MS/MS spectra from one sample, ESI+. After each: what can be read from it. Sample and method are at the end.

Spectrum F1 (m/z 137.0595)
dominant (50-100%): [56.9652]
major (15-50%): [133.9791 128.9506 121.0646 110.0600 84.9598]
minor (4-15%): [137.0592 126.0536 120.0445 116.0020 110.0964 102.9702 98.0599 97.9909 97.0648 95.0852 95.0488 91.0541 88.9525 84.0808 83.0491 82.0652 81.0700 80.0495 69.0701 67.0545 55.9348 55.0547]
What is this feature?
C8H9O2+; most likely C8H8O2 as [M+H]+. No structure assigned. Much of the strong signal is not assigned to this ion. RT 108 s.

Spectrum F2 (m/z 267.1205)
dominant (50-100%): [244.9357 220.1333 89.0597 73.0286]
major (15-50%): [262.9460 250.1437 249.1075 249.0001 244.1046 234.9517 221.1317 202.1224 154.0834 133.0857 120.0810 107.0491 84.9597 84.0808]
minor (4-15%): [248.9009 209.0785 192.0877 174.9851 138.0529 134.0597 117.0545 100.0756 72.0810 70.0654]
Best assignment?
Mass differences fit C2H5NO2 to 192.0877. Fragments with one fitting formula: 120.0810 C8H10N+, 117.0545 C5H9O3+, 100.0756 C5H10NO+, 89.0597 C4H9O2+, 84.0808 C5H10N+, 73.0286 C3H5O2+, 72.0810 C4H10N+, 70.0654 C4H8N+. RT 108 s.

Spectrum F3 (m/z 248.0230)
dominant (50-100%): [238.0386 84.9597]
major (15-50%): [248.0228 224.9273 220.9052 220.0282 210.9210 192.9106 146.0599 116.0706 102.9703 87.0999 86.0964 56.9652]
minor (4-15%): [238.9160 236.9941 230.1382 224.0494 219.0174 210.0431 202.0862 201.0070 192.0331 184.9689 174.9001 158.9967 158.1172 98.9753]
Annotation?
Likely calcium adduct ion: CaC10H10NO4+. RT 109 s.

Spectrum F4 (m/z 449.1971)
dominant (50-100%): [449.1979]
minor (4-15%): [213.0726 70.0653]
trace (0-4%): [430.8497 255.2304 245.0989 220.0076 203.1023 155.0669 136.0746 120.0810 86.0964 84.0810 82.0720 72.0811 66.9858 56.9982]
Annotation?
Ion formula probably C19H30N4NaO7+. Another ion of the same compound would help confirm this. RT 110 s.
Peak formulas, by exact mass: 70.0653 = C4H8N+; 72.0811 = C4H10N+; 84.0810 = C5H10N+; 86.0964 = C5H12N+; 120.0810 = C8H10N+; 203.1023 = C8H15N2O4+; 220.0076 = C4H4N4O7+•; 245.0989 = C9H18NaO6+; 449.1979 = C19H30N4NaO7+ (precursor)

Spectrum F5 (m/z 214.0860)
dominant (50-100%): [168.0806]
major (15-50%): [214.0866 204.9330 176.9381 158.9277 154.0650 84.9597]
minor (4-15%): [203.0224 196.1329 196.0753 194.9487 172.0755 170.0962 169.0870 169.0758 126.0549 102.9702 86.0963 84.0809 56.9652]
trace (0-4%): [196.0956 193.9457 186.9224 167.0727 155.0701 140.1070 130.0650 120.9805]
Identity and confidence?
Ion formula C13H12NO2+; adduct and structure open. RT 112 s.

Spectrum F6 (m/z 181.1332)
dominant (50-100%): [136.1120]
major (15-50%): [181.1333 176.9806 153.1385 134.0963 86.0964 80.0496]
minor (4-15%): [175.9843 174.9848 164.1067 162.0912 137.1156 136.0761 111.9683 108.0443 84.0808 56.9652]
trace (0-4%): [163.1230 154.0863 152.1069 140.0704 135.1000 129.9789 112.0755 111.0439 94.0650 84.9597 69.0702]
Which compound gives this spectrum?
C10H17N2O+; most likely C10H16N2O as [M+H]+. No structure assigned. RT 112 s.
Peak formulas, by exact mass: 80.0496 = C5H6N+; 84.0808 = C5H10N+; 86.0964 = C5H12N+; 108.0443 = C6H6NO+; 134.0963 = C9H12N+; 136.0761 = C8H10NO+; 136.1120 = C9H14N+; 153.1385 = C9H17N2+; 164.1067 = C10H14NO+; 181.1333 = C10H17N2O+ (precursor)
Possible structures for C10H16N2O [M+H]+ (probability): NCCCCCn1cccc1C=O (in silico), p=19%; something else, p=81%

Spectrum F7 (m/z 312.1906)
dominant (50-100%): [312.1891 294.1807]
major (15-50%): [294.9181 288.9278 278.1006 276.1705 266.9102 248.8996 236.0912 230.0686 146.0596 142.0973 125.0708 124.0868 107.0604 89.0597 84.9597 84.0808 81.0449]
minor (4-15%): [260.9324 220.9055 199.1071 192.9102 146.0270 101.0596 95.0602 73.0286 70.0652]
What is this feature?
Mass differences fit H2O to 294.1807, 2 H2O to 276.1705. Fragments with one fitting formula: 142.0973 C6H12N3O+, 124.0868 C6H10N3+, 107.0604 C6H7N2+, 95.0602 C5H7N2+, 89.0597 C4H9O2+, 84.0808 C5H10N+, 81.0449 C4H5N2+, 73.0286 C3H5O2+, 70.0652 C4H8N+. RT 113 s.

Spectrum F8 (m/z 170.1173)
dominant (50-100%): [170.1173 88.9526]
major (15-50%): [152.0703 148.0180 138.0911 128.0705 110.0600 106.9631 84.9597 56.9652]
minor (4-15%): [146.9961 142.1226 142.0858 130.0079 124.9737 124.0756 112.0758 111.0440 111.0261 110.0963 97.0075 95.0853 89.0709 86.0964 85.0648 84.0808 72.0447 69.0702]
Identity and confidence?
C9H16NO2+; most likely C9H15NO2 as [M+H]+. No structure assigned. Much of the strong signal is not assigned to this ion. RT 113 s.

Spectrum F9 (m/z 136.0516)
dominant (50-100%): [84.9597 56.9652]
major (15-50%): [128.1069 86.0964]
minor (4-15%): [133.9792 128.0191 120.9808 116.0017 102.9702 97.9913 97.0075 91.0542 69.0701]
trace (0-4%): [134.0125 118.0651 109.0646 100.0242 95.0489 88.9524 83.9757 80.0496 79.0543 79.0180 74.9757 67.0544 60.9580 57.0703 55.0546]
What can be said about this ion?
Fragments with one fitting formula: 91.0542 C7H7+, 69.0701 C5H9+. RT 114 s.

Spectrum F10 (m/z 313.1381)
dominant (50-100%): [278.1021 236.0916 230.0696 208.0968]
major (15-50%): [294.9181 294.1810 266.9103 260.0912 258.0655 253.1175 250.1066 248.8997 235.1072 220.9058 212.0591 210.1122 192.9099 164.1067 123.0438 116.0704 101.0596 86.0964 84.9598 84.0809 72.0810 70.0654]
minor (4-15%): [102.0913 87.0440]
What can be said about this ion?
Ion formula probably C14H21N2O6+. The call may need more than this one scan. RT 115 s.
Peak formulas, by exact mass: 70.0654 = C4H8N+; 72.0810 = C4H10N+; 84.0809 = C5H10N+; 86.0964 = C5H12N+; 87.0440 = C4H7O2+; 101.0596 = C5H9O2+; 102.0913 = C5H12NO+; 116.0704 = C5H10NO2+; 123.0438 = C7H7O2+; 164.1067 = C10H14NO+; 208.0968 = C11H14NO3+; 210.1122 = C11H16NO3+; 230.0696 = C12H10N2O3+•; 235.1072 = C12H15N2O3+; 236.0916 = C12H14NO4+; 250.1066 = C13H16NO4+; 253.1175 = C12H17N2O4+; 260.0912 = C14H14NO4+; 278.1021 = C14H16NO5+

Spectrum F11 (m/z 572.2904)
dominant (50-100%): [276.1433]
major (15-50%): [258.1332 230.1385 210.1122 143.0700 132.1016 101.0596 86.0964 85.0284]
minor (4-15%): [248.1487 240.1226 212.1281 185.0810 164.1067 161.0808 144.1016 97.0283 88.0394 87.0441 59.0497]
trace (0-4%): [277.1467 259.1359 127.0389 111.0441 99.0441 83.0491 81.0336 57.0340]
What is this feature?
Ion formula probably C24H46NO14+. RT 116 s.
Peak formulas, by exact mass: 59.0497 = C3H7O+; 85.0284 = C4H5O2+; 86.0964 = C5H12N+; 87.0441 = C4H7O2+; 88.0394 = C3H6NO2+; 97.0283 = C5H5O2+; 101.0596 = C5H9O2+; 132.1016 = C6H14NO2+; 143.0700 = C7H11O3+; 144.1016 = C7H14NO2+; 161.0808 = C7H13O4+; 164.1067 = C10H14NO+; 185.0810 = C9H13O4+; 210.1122 = C11H16NO3+; 212.1281 = C11H18NO3+; 230.1385 = C11H20NO4+; 240.1226 = C12H18NO4+; 248.1487 = C11H22NO5+; 258.1332 = C12H20NO5+; 276.1433 = C12H22NO6+

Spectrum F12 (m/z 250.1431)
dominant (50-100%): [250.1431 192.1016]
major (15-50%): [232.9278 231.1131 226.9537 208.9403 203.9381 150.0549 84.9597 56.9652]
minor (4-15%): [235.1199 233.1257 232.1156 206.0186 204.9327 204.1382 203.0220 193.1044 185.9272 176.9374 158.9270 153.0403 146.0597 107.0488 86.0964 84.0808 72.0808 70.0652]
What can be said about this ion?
Ion formula probably C14H20NO3+. RT 117 s.

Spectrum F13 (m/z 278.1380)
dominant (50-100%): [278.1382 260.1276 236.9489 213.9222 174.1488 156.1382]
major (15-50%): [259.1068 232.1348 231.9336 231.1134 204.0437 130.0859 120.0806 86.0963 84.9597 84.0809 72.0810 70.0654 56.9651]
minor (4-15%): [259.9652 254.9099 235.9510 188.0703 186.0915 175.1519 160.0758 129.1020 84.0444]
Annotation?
C15H20NO4+; most likely C15H19NO4 as [M+H]+. No structure assigned. RT 117 s.

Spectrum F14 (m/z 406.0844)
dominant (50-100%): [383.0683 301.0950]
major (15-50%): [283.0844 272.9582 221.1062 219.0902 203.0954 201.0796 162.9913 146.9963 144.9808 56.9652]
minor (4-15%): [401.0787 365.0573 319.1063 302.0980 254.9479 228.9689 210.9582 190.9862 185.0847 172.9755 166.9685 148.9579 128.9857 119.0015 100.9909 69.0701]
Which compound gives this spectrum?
Likely calcium adduct ion: CaC14H24NO8S+. RT 120 s.

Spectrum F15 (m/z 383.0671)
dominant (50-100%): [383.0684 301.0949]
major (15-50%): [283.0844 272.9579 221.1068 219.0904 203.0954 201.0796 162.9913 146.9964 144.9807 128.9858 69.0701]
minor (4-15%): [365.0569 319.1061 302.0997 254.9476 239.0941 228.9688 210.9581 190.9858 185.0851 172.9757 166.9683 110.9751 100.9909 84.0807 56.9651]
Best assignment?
Likely calcium adduct ion: CaC12H23O9S+. RT 126 s.

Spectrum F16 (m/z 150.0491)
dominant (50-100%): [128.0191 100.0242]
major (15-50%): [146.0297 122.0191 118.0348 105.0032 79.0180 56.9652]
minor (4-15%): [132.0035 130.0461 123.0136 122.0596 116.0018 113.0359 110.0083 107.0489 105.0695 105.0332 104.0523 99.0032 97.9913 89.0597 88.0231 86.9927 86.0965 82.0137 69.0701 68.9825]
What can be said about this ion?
Mass differences fit C2H4 to 122.0191. RT 127 s.

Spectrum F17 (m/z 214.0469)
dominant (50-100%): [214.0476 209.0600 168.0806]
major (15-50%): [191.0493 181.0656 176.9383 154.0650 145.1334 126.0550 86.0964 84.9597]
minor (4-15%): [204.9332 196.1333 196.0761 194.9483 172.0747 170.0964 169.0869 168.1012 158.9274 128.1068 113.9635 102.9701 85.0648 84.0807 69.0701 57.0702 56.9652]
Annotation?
Ion formula probably C10H9NNaO3+. Another ion of the same compound would help confirm this. Much of the strong signal is not assigned to this ion. RT 129 s.

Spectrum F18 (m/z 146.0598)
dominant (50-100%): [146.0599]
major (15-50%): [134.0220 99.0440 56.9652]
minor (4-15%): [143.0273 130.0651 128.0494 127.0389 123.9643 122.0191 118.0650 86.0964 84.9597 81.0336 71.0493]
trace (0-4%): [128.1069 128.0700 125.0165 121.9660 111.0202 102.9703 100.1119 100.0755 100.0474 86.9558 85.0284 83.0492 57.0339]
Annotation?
Ion formula probably C9H8NO+. May be an in-source fragment. RT 129 s.

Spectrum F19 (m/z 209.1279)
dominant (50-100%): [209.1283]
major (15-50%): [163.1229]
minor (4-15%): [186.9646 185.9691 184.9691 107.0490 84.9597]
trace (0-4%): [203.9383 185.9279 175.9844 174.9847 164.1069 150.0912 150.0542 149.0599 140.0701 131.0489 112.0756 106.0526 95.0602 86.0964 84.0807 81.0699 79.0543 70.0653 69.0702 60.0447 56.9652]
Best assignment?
Ion formula probably C11H17N2O2+. RT 129 s.
Peak formulas, by exact mass: 60.0447 = C2H6NO+; 69.0702 = C5H9+; 70.0653 = C4H8N+; 79.0543 = C6H7+; 81.0699 = C6H9+; 84.0807 = C5H10N+; 86.0964 = C5H12N+; 95.0602 = C5H7N2+; 107.0490 = C7H7O+; 112.0756 = C6H10NO+; 131.0489 = C9H7O+; 140.0701 = C7H10NO2+; 149.0599 = C9H9O2+; 150.0542 = C8H8NO2+; 150.0912 = C9H12NO+; 163.1229 = C10H15N2+; 164.1069 = C10H14NO+; 209.1283 = C11H17N2O2+ (precursor)

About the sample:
Species: Homo sapiens
Mass spectrometer: Q Exactive
Study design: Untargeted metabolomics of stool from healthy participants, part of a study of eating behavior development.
This injection: material: stool; method: C18 RP-UHPLC, Q Exactive, positive mode; clinical group: healthy; extract: ethanol-water (9:1)
Dataset: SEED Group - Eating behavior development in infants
Keywords: Metabolomics
Repository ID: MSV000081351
